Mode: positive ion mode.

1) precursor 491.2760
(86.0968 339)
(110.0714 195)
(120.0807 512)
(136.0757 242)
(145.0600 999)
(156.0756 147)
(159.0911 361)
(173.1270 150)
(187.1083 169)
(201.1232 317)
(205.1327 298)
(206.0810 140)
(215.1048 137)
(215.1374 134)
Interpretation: Fragments with one fitting formula: 159.0911 C10H11N2+, 156.0756 C6H10N3O2+, 145.0600 C5H9N2O3+, 136.0757 C8H10NO+, 120.0807 C8H10N+, 86.0968 C5H12N+. Commonly read as 159.0911 (tryptophan immonium), 136.0757 (tyrosine immonium), 120.0807 (phenylalanine immonium), though other structures fit. Elutes at 226 s.

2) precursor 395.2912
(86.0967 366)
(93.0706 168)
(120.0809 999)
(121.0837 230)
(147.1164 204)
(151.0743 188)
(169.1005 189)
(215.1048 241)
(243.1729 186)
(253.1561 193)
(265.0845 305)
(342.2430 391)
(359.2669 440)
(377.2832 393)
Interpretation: Best ion formula, uncertain: C22H39N2O4+. A better scan would help confirm this. Estimated probability 0.76. Elutes at 233 s.
Peak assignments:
- 359.2669 C22H35N2O2+ (loss of 2 H2O)
- 342.2430 C22H32NO2+ (loss of 2 H2O + NH3)
- 215.1048 C14H15O2+
- 169.1005 C13H13+
- 151.0743 C9H11O2+
- 147.1164 C11H15+
- 120.0809 C8H10N+
- 93.0706 C7H9+
- 86.0967 C5H12N+

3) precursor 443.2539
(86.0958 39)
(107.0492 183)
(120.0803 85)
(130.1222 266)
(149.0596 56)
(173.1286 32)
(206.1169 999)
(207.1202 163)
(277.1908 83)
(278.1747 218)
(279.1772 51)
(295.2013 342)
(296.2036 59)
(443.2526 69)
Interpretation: Ion C25H35N2O5+, likely [M+H]+ of C25H34N2O5; structure open. Estimated probability 0.79. Elutes at 229 s.
Ranked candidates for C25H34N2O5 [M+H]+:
- O=C(CCc1ccc(O)cc1)NCCCN(CCCCO)C(=O)CCc1ccc(O)cc1 (in silico) 0.18
- not listed 0.82
Peak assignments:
- 295.2013 C16H27N2O3+
- 278.1747 C16H24NO3+
- 277.1908 C16H25N2O2+
- 206.1169 C12H16NO2+
- 149.0596 C9H9O2+
- 130.1222 C7H16NO+
- 120.0803 C8H10N+
- 107.0492 C7H7O+

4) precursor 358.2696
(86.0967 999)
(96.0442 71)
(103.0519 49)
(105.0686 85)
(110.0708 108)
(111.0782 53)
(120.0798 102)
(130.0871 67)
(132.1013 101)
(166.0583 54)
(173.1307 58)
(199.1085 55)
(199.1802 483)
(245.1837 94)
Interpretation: [M+H]+ of C18H35N3O4; a weak lead is Leu-leu-leu, CC(C)CC(N)C(=O)NC(CC(C)C)C(=O)NC(CC(C)C)C(=O)O or something close to it. Estimated probability 0.51. Elutes at 218 s.
Ranked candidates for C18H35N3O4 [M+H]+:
- Leu-leu-leu, CC(C)CC(N)C(=O)NC(CC(C)C)C(=O)NC(CC(C)C)C(=O)O 0.19
- Ile-Ile-Ile, CCC(C)C(N)C(=O)NC(C(=O)NC(C(=O)O)C(C)CC)C(C)CC 0.05
- not listed 0.76
Peak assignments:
- 245.1837 C12H25N2O3+
- 199.1802 C11H23N2O+
- 173.1307 C13H17+
- 132.1013 C6H14NO2+
- 120.0798 C8H10N+
- 110.0708 C5H8N3+
- 105.0686 C8H9+
- 96.0442 C5H6NO+
- 86.0967 C5H12N+

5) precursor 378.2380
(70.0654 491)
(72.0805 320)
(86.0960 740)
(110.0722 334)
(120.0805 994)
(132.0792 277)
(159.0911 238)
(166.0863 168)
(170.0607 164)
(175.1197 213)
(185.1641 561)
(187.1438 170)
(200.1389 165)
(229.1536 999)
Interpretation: [M+H]+ of C20H31N3O4; a weak lead is Val-Phe-Ile, CCC(C)C(NC(=O)C(Cc1ccccc1)NC(=O)C(N)C(C)C)C(=O)O or something close to it. Estimated probability 0.51. Elutes at 218 s.
Peak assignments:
- 229.1536 C11H21N2O3+
- 200.1389 C9H18N3O2+
- 187.1438 C9H19N2O2+
- 185.1641 C10H21N2O+
- 166.0863 C9H12NO2+
- 159.0911 C10H11N2+
- 132.0792 C9H10N+
- 120.0805 C8H10N+
- 86.0960 C5H12N+
- 72.0805 C4H10N+
- 70.0654 C4H8N+

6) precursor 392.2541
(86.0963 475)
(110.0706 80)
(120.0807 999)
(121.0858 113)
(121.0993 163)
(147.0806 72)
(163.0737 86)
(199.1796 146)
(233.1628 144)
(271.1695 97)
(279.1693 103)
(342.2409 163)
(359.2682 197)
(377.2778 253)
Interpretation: Best ion formula, uncertain: C21H34N3O4+. Estimated probability 0.54. Elutes at 228 s.
Ranked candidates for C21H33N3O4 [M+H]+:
- Leu-Leu-Phe, CC(C)CC(N)C(=O)NC(CC(C)C)C(=O)NC(Cc1ccccc1)C(=O)O 0.15
- Leu-Phe-Leu, CC(C)CC(N)C(=O)NC(Cc1ccccc1)C(=O)NC(CC(C)C)C(=O)O 0.10
- Ile-Phe-Leu, CCC(C)C(N)C(=O)NC(Cc1ccccc1)C(=O)NC(CC(C)C)C(=O)O 0.04
- Ile-Phe-Ile, CCC(C)C(N)C(=O)NC(Cc1ccccc1)C(=O)NC(C(=O)O)C(C)CC 0.03
- Leu-Phe-Ile, CCC(C)C(NC(=O)C(Cc1ccccc1)NC(=O)C(N)CC(C)C)C(=O)O 0.03
- not listed 0.65
Peak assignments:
- 279.1693 C15H23N2O3+
- 271.1695 C18H23O2+
- 233.1628 C14H21N2O+
- 199.1796 C11H23N2O+
- 147.0806 C10H11O+
- 120.0807 C8H10N+
- 110.0706 C5H8N3+
- 86.0963 C5H12N+

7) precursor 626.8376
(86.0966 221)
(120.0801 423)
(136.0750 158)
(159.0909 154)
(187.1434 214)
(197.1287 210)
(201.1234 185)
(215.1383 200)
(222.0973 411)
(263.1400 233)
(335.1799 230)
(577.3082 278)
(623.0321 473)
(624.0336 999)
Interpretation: Fragments with one fitting formula: 159.0909 C10H11N2+, 120.0801 C8H10N+, 86.0966 C5H12N+. Commonly read as 159.0909 (tryptophan immonium), 120.0801 (phenylalanine immonium), 86.0966 (leucine or isoleucine immonium), though other structures fit. Elutes at 221 s.

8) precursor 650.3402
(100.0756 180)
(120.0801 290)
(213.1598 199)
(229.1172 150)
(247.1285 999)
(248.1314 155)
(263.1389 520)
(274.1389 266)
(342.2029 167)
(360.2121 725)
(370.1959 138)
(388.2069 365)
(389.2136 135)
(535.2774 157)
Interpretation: Ion C31H48N5O10+, likely [M+H]+ of C31H47N5O10; structure open. Class: Carboxylic acids and derivatives. Estimated probability 0.78. Elutes at 225 s.
Peak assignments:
- 388.2069 C17H30N3O7+
- 370.1959 C17H28N3O6+
- 360.2121 C16H30N3O6+
- 274.1389 C11H20N3O5+
- 263.1389 C14H19N2O3+
- 247.1285 C10H19N2O5+
- 229.1172 C10H17N2O4+
- 213.1598 C11H21N2O2+
- 120.0801 C8H10N+
- 100.0756 C5H10NO+

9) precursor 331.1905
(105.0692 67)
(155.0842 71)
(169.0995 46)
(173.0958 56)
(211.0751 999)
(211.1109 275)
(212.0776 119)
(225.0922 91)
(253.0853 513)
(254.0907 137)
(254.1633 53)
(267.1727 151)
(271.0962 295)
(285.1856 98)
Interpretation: Best ion formula, uncertain: C20H27O4+. A better scan would help confirm this. Some main peaks are unassigned, so the spectrum may be mixed. Elutes at 255 s.

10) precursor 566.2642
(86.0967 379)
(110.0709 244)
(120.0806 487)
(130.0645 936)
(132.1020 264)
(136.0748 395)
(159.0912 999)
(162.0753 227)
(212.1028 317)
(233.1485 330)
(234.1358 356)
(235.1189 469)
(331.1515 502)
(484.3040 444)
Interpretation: Fragments with one fitting formula: 132.1020 C6H14NO2+, 130.0645 C9H8N+, 120.0806 C8H10N+, 86.0967 C5H12N+. Commonly read as 130.0645 (indole methylene), 120.0806 (phenylalanine immonium), 86.0967 (leucine or isoleucine immonium), though other structures fit. Elutes at 219 s.

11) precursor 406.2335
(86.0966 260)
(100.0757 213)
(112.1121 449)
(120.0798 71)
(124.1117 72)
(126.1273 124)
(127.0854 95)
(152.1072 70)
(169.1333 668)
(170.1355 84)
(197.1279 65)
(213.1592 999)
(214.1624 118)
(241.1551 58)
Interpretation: Best ion formula, uncertain: C21H32N3O5+. Estimated probability 0.71. Elutes at 238 s.
Peak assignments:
- 241.1551 C12H21N2O3+
- 213.1592 C11H21N2O2+
- 197.1279 C10H17N2O2+
- 169.1333 C9H17N2O+
- 152.1072 C9H14NO+
- 127.0854 C6H11N2O+
- 126.1273 C8H16N+
- 124.1117 C8H14N+
- 120.0798 C8H10N+
- 112.1121 C7H14N+
- 100.0757 C5H10NO+
- 86.0966 C5H12N+

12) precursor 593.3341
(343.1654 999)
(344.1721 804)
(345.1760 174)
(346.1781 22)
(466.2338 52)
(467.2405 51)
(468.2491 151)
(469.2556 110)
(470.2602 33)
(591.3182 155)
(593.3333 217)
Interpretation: Ion C33H45N4O6+, likely [M+H]+ of C33H44N4O6; structure open. Estimated probability 0.88. Elutes at 256 s.
Ranked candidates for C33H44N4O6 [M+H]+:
- CCC1=C(C)C(=O)NC1CC1=NC(=Cc2[nH]c(CC3NC(=O)C(CC)C3C)c(C)c2CCC(=O)O)C(CCC(=O)O)=C1C (in silico) 0.12
- CCC=C(C)C(Cc1[nH]c(C=C2N=C(CC3NC(=O)C(C)=C3CC)C(C)=C2CCC(=O)O)c(CCC(=O)O)c1C)NC=O 0.04
- not listed 0.84
Peak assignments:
- 593.3333 C33H45N4O6+ precursor
- 469.2556 C28H37O6+
- 467.2405 C28H35O6+

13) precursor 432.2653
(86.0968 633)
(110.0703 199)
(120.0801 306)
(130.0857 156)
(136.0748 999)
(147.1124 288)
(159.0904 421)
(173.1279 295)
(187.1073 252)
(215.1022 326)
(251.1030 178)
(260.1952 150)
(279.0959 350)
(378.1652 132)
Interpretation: Fragments with one fitting formula: 159.0904 C10H11N2+, 120.0801 C8H10N+, 110.0703 C5H8N3+, 86.0968 C5H12N+. Commonly read as 159.0904 (tryptophan immonium), 120.0801 (phenylalanine immonium), 110.0703 (histidine immonium), though other structures fit. Elutes at 216 s.

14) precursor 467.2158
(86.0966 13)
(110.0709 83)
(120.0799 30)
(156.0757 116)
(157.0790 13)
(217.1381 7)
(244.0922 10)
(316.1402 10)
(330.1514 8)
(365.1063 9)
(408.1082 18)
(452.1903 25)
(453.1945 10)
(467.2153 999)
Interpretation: Ion C24H32N2NaO6+, likely [M+Na]+ of C24H32N2O6; structure open. Another ion of the same compound would help confirm this. Estimated probability 0.70. Elutes at 232 s.
Peak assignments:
- 467.2153 C24H32N2NaO6+ precursor
- 452.1903 C23H29N2NaO6+•
- 244.0922 C12H15NNaO3+
- 120.0799 C8H10N+
- 86.0966 C5H12N+

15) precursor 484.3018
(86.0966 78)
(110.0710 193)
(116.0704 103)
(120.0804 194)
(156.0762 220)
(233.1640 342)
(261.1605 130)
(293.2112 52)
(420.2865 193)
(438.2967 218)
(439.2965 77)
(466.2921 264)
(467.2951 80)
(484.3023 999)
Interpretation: Precursor loses H2O to 466.2921, CH2O2 to 438.2967, CH2O2 + H2O to 420.2865. Fragments with one fitting formula: 120.0804 C8H10N+, 116.0704 C5H10NO2+, 86.0966 C5H12N+. Commonly read as 120.0804 (phenylalanine immonium), 86.0966 (leucine or isoleucine immonium), though other structures fit. Ranked ion formulas (unconfirmed): C24H42N3O7+ (84% of fragment height). Elutes at 237 s.

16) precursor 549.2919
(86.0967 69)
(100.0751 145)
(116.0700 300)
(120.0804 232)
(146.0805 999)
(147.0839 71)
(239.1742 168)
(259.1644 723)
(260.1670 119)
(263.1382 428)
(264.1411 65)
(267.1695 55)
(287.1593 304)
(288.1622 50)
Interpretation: Best ion formula, uncertain: C27H41N4O8+. Estimated probability 0.63. Elutes at 220 s.
Peak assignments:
- 287.1593 C13H23N2O5+
- 267.1695 C14H23N2O3+
- 263.1382 C14H19N2O3+
- 259.1644 C12H23N2O4+
- 239.1742 C13H23N2O2+
- 146.0805 C6H12NO3+
- 120.0804 C8H10N+
- 116.0700 C5H10NO2+
- 100.0751 C5H10NO+
- 86.0967 C5H12N+

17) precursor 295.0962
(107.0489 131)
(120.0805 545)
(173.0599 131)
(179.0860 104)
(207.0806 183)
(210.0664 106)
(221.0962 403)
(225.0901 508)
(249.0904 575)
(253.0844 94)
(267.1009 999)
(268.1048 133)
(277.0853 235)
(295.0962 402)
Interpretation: Precursor loses H2O to 277.0853, CO to 267.1009, CH2O2 to 249.0904, C2H2O3 to 221.0962. Fragments with one fitting formula: 120.0805 C8H10N+. Commonly read as 120.0805 (phenylalanine immonium), though other structures fit. Elutes at 229 s.

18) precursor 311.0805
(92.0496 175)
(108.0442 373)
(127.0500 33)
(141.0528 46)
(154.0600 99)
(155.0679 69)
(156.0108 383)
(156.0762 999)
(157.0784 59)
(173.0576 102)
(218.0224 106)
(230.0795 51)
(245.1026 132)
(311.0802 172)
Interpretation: Likely Sulfadimethoxine, COc1cc(NS(=O)(=O)c2ccc(N)cc2)nc(OC)n1 (C12H14N4O4S, [M+H]+). Class: Benzene and substituted derivatives. Estimated probability 0.79. Elutes at 240 s.
Ranked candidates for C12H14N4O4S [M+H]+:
- Sulfadimethoxine, COc1cc(NS(=O)(=O)c2ccc(N)cc2)nc(OC)n1 0.79
- sulphamoprine, COc1cc(OC)nc(NS(=O)(=O)c2ccc(N)cc2)n1 0.09
- Sulfadoxine, COc1ncnc(NS(=O)(=O)c2ccc(N)cc2)c1OC 0.05
- not listed 0.07
Peak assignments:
- 311.0802 C12H15N4O4S+ precursor
- 245.1026 C12H13N4O2+ (loss of H2O2S)
- 218.0224 C6H8N3O4S+ (loss of C6H7N)
- 173.0576 C9H7N3O+•
- 156.0762 C6H10N3O2+
- 156.0108 C6H6NO2S+
- 154.0600 C6H8N3O2+
- 108.0442 C6H6NO+
- 92.0496 C6H6N+

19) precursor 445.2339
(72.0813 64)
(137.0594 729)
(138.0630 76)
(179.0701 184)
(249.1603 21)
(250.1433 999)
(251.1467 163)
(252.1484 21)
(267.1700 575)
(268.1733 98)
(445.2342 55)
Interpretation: Tentatively JBIR-94, COc1cc(CCC(=O)NCCCCNC(=O)CCc2ccc(O)c(OC)c2)ccc1O (C24H32N2O6, [M+H]+). Class: Phenols. Estimated probability 0.67. Elutes at 232 s.
Ranked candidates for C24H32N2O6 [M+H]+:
- JBIR-94, COc1cc(CCC(=O)NCCCCNC(=O)CCc2ccc(O)c(OC)c2)ccc1O 0.67
- not listed 0.33
Peak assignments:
- 445.2342 C24H33N2O6+ precursor
- 267.1700 C14H23N2O3+
- 250.1433 C14H20NO3+
- 179.0701 C10H11O3+
- 137.0594 C8H9O2+
- 72.0813 C4H10N+

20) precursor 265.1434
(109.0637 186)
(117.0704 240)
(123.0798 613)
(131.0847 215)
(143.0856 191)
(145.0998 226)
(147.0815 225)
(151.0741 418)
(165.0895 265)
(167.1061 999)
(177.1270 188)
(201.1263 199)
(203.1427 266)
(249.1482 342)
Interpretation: Ion C15H21O4+, likely [M+H]+ of C15H20O4; structure open. Estimated probability 0.70. Elutes at 230 s.
Peak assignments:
- 203.1427 C14H19O+ (loss of CH2O3)
- 201.1263 C14H17O+ (loss of CH2O2 + H2O)
- 177.1270 C12H17O+ (loss of C3H4O3)
- 167.1061 C10H15O2+ (loss of C5H6O2)
- 165.0895 C10H13O2+
- 151.0741 C9H11O2+
- 145.0998 C11H13+
- 143.0856 C11H11+
- 131.0847 C10H11+
- 123.0798 C8H11O+
- 117.0704 C9H9+
- 109.0637 C7H9O+

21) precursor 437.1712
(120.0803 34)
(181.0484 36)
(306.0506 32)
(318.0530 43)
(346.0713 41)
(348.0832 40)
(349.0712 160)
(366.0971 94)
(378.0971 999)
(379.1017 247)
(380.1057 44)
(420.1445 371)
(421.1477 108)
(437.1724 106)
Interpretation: Precursor loses NH3 to 420.1445, C3H9N to 378.0971. Ranked ion formulas (unconfirmed): C24H25N2O6+ (84% of fragment height). Assuming C24H25N2O6+: peaks explained: 420.1445 C24H22NO6+, 378.0971 C21H16NO6+, 366.0971 C20H16NO6+, 349.0712 C20H13O6+, 348.0832 C20H14NO5+. Elutes at 234 s.

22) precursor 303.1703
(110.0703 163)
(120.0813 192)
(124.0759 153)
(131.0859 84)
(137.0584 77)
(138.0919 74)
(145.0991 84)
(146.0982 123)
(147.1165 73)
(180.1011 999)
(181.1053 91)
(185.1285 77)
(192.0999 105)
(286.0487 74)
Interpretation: Ion C17H23N2O3+, likely [M+H]+ of C17H22N2O3; structure open. A better scan would help confirm this. Estimated probability 0.78. Elutes at 223 s.
Peak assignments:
- 192.0999 C11H14NO2+
- 185.1285 C9H17N2O2+
- 180.1011 C10H14NO2+
- 147.1165 C11H15+
- 137.0584 C8H9O2+
- 131.0859 C10H11+
- 124.0759 C7H10NO+
- 120.0813 C8H10N+

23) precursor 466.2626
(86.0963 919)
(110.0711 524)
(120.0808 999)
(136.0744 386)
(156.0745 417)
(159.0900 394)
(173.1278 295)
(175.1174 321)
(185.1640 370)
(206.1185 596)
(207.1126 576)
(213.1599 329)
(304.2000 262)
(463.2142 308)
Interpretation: Fragments with one fitting formula: 120.0808 C8H10N+, 86.0963 C5H12N+. Commonly read as 120.0808 (phenylalanine immonium), 86.0963 (leucine or isoleucine immonium), though other structures fit. Elutes at 226 s.

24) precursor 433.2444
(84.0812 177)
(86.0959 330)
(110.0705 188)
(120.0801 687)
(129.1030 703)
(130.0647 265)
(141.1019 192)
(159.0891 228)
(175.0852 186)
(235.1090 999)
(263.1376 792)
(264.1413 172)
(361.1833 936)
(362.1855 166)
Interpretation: Fragments with one fitting formula: 130.0647 C9H8N+, 120.0801 C8H10N+, 110.0705 C5H8N3+, 86.0959 C5H12N+, 84.0812 C5H10N+. Commonly read as 130.0647 (indole methylene), 120.0801 (phenylalanine immonium), 110.0705 (histidine immonium), though other structures fit. Elutes at 236 s.

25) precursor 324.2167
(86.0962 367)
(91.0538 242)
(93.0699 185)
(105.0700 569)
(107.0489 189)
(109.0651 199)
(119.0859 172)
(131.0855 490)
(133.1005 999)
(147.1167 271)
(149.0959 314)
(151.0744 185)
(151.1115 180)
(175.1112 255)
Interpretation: [M+H]+ of C18H29NO4; a weak lead is JA-L-Ile, CCC=CCC1C(=O)CCC1CC(=O)NC(C(=O)O)C(C)CC or something close to it. Estimated probability 0.52. Elutes at 227 s.
Ranked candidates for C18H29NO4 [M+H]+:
- JA-L-Ile, CCC=CCC1C(=O)CCC1CC(=O)NC(C(=O)O)C(C)CC 0.52
- CCC=CCC1C(=O)CCC1CC(=O)NC(CC(C)C)C(=O)O 0.18
- not listed 0.30
Peak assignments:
- 175.1112 C12H15O+
- 151.1115 C10H15O+
- 151.0744 C9H11O2+
- 149.0959 C10H13O+
- 147.1167 C11H15+
- 133.1005 C10H13+
- 131.0855 C10H11+
- 119.0859 C9H11+
- 109.0651 C7H9O+
- 107.0489 C7H7O+
- 105.0700 C8H9+
- 93.0699 C7H9+
- 91.0538 C7H7+
- 86.0962 C5H12N+

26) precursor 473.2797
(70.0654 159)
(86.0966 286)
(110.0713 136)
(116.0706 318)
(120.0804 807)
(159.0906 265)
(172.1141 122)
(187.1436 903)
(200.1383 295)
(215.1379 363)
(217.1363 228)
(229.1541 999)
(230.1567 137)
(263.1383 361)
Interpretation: Fragments with one fitting formula: 159.0906 C10H11N2+, 120.0804 C8H10N+, 116.0706 C5H10NO2+, 86.0966 C5H12N+, 70.0654 C4H8N+. Commonly read as 159.0906 (tryptophan immonium), 120.0804 (phenylalanine immonium), 86.0966 (leucine or isoleucine immonium), though other structures fit. Elutes at 220 s.

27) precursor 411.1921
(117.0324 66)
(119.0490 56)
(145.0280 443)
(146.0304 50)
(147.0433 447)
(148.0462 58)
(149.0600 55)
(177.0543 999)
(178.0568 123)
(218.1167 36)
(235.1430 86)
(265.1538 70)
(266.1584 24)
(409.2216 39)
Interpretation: Likely COc1cc(C=CC(=O)NCCCCNC(=O)C=Cc2ccc(O)cc2)ccc1O (C23H26N2O5, [M+H]+). Class: Cinnamic acids and derivatives. Estimated probability 0.72. Elutes at 251 s.
Ranked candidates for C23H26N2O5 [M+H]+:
- COc1cc(C=CC(=O)NCCCCNC(=O)C=Cc2ccc(O)cc2)ccc1O 0.72
- Coumaroyl feruloylputrescine, COc1cc(C=CC(=O)N(CCCCN)C(=O)C=Cc2ccc(O)cc2)ccc1O 0.04
- not listed 0.24
Peak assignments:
- 265.1538 C14H21N2O3+
- 235.1430 C13H19N2O2+
- 177.0543 C10H9O3+ feruloyl acylium
- 149.0600 C9H9O2+
- 147.0433 C9H7O2+ coumaroyl acylium
- 145.0280 C9H5O2+
- 119.0490 C8H7O+
- 117.0324 C8H5O+

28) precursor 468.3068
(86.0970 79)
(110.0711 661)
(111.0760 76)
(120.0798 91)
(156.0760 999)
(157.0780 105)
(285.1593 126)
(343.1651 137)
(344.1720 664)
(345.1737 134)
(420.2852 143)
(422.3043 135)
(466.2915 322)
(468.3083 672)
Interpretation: Ion C24H42N3O6+, likely [M+H]+ of C24H41N3O6; structure open. A better scan would help confirm this. Estimated probability 0.71. Elutes at 242 s.
Peak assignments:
- 468.3083 C24H42N3O6+ precursor
- 420.2852 C23H38N3O4+ (loss of CH4O2)
- 156.0760 C6H10N3O2+
- 120.0798 C8H10N+
- 110.0711 C5H8N3+
- 86.0970 C5H12N+

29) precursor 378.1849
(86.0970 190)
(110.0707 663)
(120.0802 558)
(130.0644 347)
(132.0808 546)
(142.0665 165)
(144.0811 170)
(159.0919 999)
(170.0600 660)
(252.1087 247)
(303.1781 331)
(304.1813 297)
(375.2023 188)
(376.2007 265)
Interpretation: Fragments with one fitting formula: 144.0811 C10H10N+, 132.0808 C9H10N+, 130.0644 C9H8N+, 120.0802 C8H10N+, 86.0970 C5H12N+. Commonly read as 130.0644 (indole methylene), 120.0802 (phenylalanine immonium), 86.0970 (leucine or isoleucine immonium), though other structures fit. Elutes at 227 s.

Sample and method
Sample origin: Mus musculus
Instrument: maXis
Preparation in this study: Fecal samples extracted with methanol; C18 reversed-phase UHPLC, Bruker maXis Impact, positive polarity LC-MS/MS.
Material: feces
Method: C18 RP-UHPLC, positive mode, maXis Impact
Extract: methanol
Study: SEED Mouse Fecal
